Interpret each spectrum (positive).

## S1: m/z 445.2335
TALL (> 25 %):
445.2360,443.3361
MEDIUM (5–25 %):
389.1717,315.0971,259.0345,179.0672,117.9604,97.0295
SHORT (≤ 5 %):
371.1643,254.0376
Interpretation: Tentative composition C20H39NaO7P+. Much of the strong signal is not assigned to this ion. RT = 11.6 min

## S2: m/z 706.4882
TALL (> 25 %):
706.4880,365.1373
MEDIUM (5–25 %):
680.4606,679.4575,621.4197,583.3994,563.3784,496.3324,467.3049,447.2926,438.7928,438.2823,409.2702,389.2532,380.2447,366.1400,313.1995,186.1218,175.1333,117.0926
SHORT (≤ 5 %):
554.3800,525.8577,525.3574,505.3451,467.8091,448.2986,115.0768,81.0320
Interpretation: Low-mass fragments fit 117.0926 C6H13O2+, 115.0768 C6H11O2+. RT = 11.8 min

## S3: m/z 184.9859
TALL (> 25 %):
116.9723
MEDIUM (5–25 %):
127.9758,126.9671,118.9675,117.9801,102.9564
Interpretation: Reads as inorganic or metal-containing ion. RT = 11.8 min

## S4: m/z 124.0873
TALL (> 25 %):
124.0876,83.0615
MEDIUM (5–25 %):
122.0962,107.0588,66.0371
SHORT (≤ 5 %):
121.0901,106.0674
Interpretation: Ion formula C6H10N3+; adduct and structure open. This scan alone may not settle the call. RT = 12.2 min.
Fragment ions: 83.0615: C4H7N2+ (loss of C2H3N); 124.0876: C6H10N3+ (precursor)

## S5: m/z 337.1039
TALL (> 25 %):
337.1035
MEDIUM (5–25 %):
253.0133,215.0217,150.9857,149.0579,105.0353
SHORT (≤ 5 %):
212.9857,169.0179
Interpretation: Tentative composition C18H18NaO5+. This scan alone may not settle the call. RT = 12.5 min

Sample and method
Sample origin: Homo sapiens
Acquired on: maXis
Preparation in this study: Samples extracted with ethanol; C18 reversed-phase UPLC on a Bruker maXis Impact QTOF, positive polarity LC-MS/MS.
Clinical group: healthy late preterm infant
Method: C18 RP-UPLC maXis Impact positive mode
Material: feces
